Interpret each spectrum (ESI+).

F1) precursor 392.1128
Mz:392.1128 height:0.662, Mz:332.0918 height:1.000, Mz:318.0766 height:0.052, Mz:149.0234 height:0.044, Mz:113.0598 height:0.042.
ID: Ion formula probably C22H18NO6+.
Fragment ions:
  113.0598 C6H9O2+
  149.0234 C8H5O3+
  318.0766 C19H12NO4+ (C3H6O2 lost)
  332.0918 C20H14NO4+ (C2H4O2 lost)
  392.1128 C22H18NO6+ (precursor)

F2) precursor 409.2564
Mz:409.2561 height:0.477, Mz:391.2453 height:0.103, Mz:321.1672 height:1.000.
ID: Formula candidates: C21H38NaO6+ 0.68. If right, neutral C21H38O6, [M+Na]+. Under C21H38NaO6+: fragment formulas: 391.2453 C21H36NaO5+, 321.1672 C16H26NaO5+.

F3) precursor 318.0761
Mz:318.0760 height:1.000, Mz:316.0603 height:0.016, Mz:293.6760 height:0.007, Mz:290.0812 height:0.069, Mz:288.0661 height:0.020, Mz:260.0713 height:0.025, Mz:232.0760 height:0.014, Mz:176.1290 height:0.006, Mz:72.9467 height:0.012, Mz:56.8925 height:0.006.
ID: C19H12NO4+; most likely C19H11NO4 as [M+H]+. No structure assigned.
Fragment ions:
  232.0760 C16H10NO+ (C3H2O3 lost)
  260.0713 C17H10NO2+ (C2H2O2 lost)
  288.0661 C18H10NO3+ (CH2O lost)
  290.0812 C18H12NO3+ (CO lost)
  318.0760 C19H12NO4+ (precursor)
Candidates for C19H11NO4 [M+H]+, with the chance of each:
  0.11 Lettowianthine, O=C1C(=O)N2CCc3cc4c(c5c3c2c1c1ccccc15)OCO4
  0.89 something else
